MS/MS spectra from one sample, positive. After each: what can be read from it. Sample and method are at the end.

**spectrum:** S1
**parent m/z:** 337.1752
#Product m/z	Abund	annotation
85.028	14	C4H5O2+
94.064	8	C6H8N+
130.065	12	C9H8N+
131.068	4
135.044	7	C8H7O2+
144.102	8	C7H14NO2+
148.076	100	C9H10NO+
149.078	10
162.113	2
176.070	19	C10H10NO2+
177.073	3
185.047	4
278.102	7	C14H16NO5+ loss of C3H9N
337.176	14	C17H25N2O5+ (precursor)
$$$$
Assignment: Ion formula probably C17H25N2O5+. (p = 0.66). It comes off at 2.9 min.
Ranked candidates for C17H24N2O5 [M+H]+: C[N+](C)(C)CC(CC(=O)[O-])OC(=O)CCC(=O)Nc1ccccc1 (in silico) (0.14) | other (0.86)

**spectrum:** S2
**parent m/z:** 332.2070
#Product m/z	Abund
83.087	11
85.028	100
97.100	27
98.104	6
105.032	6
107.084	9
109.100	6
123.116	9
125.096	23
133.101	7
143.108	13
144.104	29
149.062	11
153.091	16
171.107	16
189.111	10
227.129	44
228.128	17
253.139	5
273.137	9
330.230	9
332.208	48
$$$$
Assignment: Ion formula C16H30NO6+; adduct and structure open. A better scan would help confirm this. It comes off at 3.0 min.

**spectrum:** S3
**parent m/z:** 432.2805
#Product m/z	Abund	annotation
85.028	13	C4H5O2+
89.060	100	C4H9O2+
90.064	4
93.067	4
99.044	4
107.087	6
117.054	4	C5H9O3+
121.102	5
131.086	6
133.086	93	C6H13O3+
149.024	6	C8H5O3+
151.109	4
167.108	7
177.112	32	C8H17O4+
178.117	4
181.089	4
191.142	4	C13H19O+
219.137	7	C14H19O2+
222.140	4
237.148	23	C14H21O3+
251.127	14
255.065	42
256.071	5
257.069	4
294.168	6
296.179	4
369.425	6
415.252	9	C18H39O10+ loss of NH3
$$$$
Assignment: Ion formula probably C18H42NO10+. (p = 0.71). It comes off at 3.0 min.

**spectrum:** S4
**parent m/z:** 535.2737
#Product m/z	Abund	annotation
152.032	4	C5H7NNaO3+
165.093	4
169.060	7	C7H9N2O3+
261.114	10	C16H13N4+
262.105	16	C12H17NNaO4+
265.102	7
271.081	7
271.109	5
279.132	100	C12H20N2NaO4+
280.134	19
285.115	6	C9H18N4NaO5+
291.128	7	C8H20N4NaO6+
$$$$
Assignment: Ion formula probably C24H40N4NaO8+. Likely class: Carboxylic acids and derivatives. (p = 0.80). It comes off at 2.9 min.

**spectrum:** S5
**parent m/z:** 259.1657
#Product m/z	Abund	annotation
81.070	5	C6H9+
83.060	9	C4H7N2+
84.045	44	C4H6NO+
85.030	4
91.054	8	C7H7+
93.068	7
95.086	27	C7H11+
102.056	5
119.087	8
129.067	8
130.050	100	C5H8NO3+
130.123	9	C7H16NO+
131.050	12
135.079	10	C9H11O+
147.077	6
212.164	5
$$$$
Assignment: Tentatively 4-methylhexanoylglutamine, CCC(C)CCC(=O)NC(CCC(N)=O)C(=O)O or a related isomer (C12H22N2O4, [M+H]+). Likely class: Carboxylic acids and derivatives. (p = 0.52). It comes off at 3.2 min.
Ranked candidates for C12H22N2O4 [M+H]+: Gln-C7:0, CCCCCCC(=O)NC(CCC(N)=O)C(=O)O (0.30) | 4-methylhexanoylglutamine, CCC(C)CCC(=O)NC(CCC(N)=O)C(=O)O (0.14) | CC(C)CCCC(=O)NC(CCC(N)=O)C(=O)O (in silico) (0.04) | other (0.52)

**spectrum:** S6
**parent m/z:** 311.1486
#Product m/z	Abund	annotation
81.068	5
85.030	3
122.027	6
136.053	4
137.062	3
149.063	4
151.076	16
153.056	7
154.065	18
169.083	5
182.058	17	C9H10O4+•
197.081	100	C10H13O4+
198.084	11
237.112	4
309.140	4
309.165	9
$$$$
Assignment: Ion formula C16H23O6+; adduct and structure open. A better scan would help confirm this. (p = 0.96). It comes off at 3.5 min.
Ranked candidates for C16H22O6 [M+H]+: CC1=C(C(=O)O)OC2OC3(C)CCC4C(C)CCC1C24OO3 (0.16) | CC1CCC2C(C3CO3)C(=O)OC3OC4(C)CCC1C32OO4 (0.08) | other (0.76)

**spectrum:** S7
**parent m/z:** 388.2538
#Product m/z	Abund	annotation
89.060	29	C4H9O2+
114.065	5
133.084	28
134.104	8
135.118	5
137.059	17	C8H9O2+
141.016	7
149.061	14
165.095	7
177.054	100	C10H9O3+
177.113	12
178.058	12
179.070	8	C10H11O3+
179.107	7	C11H15O2+
193.086	11	C11H13O3+
197.116	12	C11H17O3+
210.186	7
$$$$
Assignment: [M+NH4]+ of C16H34O9; best candidate, uncertain: Octaethylene glycol, OCCOCCOCCOCCOCCOCCOCCOCCO. Likely class: Organooxygen compounds. (p = 0.66). It comes off at 2.6 min.
Ranked candidates for C16H34O9 [M+NH4]+: Octaethylene glycol, OCCOCCOCCOCCOCCOCCOCCOCCO (0.66) | other (0.34)

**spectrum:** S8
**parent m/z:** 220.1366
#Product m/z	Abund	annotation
61.011	7	C2H5S+
69.070	11	C5H9+
79.054	22	C6H7+
81.071	25	C6H9+
83.015	5
83.050	10
83.085	62	C6H11+
91.053	9	C7H7+
92.060	5
97.101	100	C7H13+
98.107	7
101.096	5	C6H13O+
105.068	5
107.084	21	C8H11+
115.058	12
117.069	5	C9H9+
125.096	60	C8H13O+ loss of C2H9NOS
129.071	6
143.086	9
143.105	18
203.111	13
$$$$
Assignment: Ion formula probably C10H22NO2S+. The call may need more than this one scan. (p = 0.80). It comes off at 3.5 min.

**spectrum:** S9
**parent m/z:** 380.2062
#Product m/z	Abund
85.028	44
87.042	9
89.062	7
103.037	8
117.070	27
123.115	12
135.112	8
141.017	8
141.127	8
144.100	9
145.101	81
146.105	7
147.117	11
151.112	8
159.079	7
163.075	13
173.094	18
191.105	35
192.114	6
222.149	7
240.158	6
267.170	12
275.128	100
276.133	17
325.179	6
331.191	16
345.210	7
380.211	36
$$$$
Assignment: Fragments with one fitting formula: 151.112 C10H15O+, 147.117 C11H15+, 145.101 C11H13+, 135.112 C5H15N2O2+, 117.070 C9H9+, 85.028 C4H5O2+. It comes off at 3.5 min.

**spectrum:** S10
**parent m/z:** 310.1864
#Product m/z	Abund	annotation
71.048	3
73.030	6
85.028	4
85.065	10	C5H9O+
87.044	27	C4H7O2+
89.060	30	C4H9O2+
97.064	3
103.039	100	C4H7O3+
104.043	3
114.128	8
115.074	4
119.082	4
130.047	3
130.068	3
131.047	6
131.069	4
133.085	8
143.069	13
147.067	6
156.142	3
159.082	3
173.117	3
183.116	4
264.090	3
$$$$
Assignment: [M+NH4]+ of C13H24O7; best candidate, uncertain: C=CCOCCOCCOCCOCCOCC(=O)O. Likely class: Carboxylic acids and derivatives. (p = 0.50). It comes off at 3.2 min.
Ranked candidates for C13H24O7 [M+NH4]+: C=CCOCCOCCOCCOCCOCC(=O)O (0.50) | C=CCOCCOCCOCCOCCOC(=O)CO (in silico) (0.03) | other (0.47)

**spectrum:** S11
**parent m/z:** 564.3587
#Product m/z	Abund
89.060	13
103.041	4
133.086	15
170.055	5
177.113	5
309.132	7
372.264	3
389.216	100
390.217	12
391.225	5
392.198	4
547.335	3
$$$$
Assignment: Ion formula C24H54NO13+; adduct and structure open. Some main peaks are unassigned, so the spectrum may be mixed. It comes off at 3.3 min.

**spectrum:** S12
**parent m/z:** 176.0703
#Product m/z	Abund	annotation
103.054	10	C8H7+ loss of C2H3NO2
117.056	4
130.065	100	C9H8N+ indolylmethyl (quinolinium)
131.068	15
$$$$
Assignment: [M+H]+ of C10H9NO2, probably Indole-3-acetic acid, O=C(O)Cc1c[nH]c2ccccc12. Likely class: Indoles and derivatives. (p = 0.71). It comes off at 2.7 min.
Ranked candidates for C10H9NO2 [M+H]+: Indole-3-acetic acid, O=C(O)Cc1c[nH]c2ccccc12 (0.71) | other (0.29)

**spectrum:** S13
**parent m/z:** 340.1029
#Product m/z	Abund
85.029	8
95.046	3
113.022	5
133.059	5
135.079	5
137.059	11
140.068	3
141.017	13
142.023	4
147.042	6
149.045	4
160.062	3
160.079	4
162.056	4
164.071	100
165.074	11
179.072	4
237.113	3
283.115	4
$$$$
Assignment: Ion formula C15H18NO8+; adduct and structure open. A better scan would help confirm this. It comes off at 2.7 min.

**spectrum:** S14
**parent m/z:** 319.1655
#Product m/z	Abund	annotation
85.028	29	C4H5O2+
95.086	2
130.065	100	C9H8N+
131.067	13
137.096	2
144.102	6	C7H14NO2+
173.087	3
176.071	14	C10H10NO2+
177.071	2
260.092	4	C14H14NO4+ loss of C3H9N
319.163	9	C17H23N2O4+ (precursor)
$$$$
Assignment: [M+H]+ of C17H22N2O4; best candidate, uncertain: C[N+](C)(C)CC(CC(=O)[O-])OC(=O)Cc1c[nH]c2ccccc12. Likely class: Indoles and derivatives. (p = 0.64). It comes off at 2.9 min.
Ranked candidates for C17H22N2O4 [M+H]+: C[N+](C)(C)CC(CC(=O)[O-])OC(=O)Cc1c[nH]c2ccccc12 (0.64) | other (0.36)

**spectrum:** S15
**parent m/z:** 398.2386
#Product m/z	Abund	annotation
85.027	6
85.064	25	C5H9O+
87.044	35	C4H7O2+
88.047	5
89.059	31	C4H9O2+
103.039	100	C4H7O3+
103.073	6
104.041	7
115.074	6	C6H11O2+
117.089	5
119.079	6
121.063	8
123.119	4
129.090	15	C7H13O2+
131.070	5	C6H11O3+
133.085	19	C6H13O3+
137.057	6
141.018	4	C6H5O4+
143.070	14	C7H11O3+
147.066	8
163.098	9
165.092	4
173.116	5	C9H17O3+
177.124	12
182.118	10	C10H16NO2+
191.107	5	C12H15O2+
207.124	4
221.114	4
$$$$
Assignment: [M+NH4]+ of C17H32O9; best candidate, uncertain: C=CCOCCOCCOCCOCCOCCOCCOCC(=O)O. Likely class: Carboxylic acids and derivatives. (p = 0.52). It comes off at 3.6 min.
Ranked candidates for C17H32O9 [M+NH4]+: C=CCOCCOCCOCCOCCOCCOCCOCC(=O)O (0.52) | other (0.48)

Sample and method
Species: Homo sapiens
Acquired on: maXis
Treatment: shipping simulation
Material: urine
Study: Urine Storage Study 5.16.22
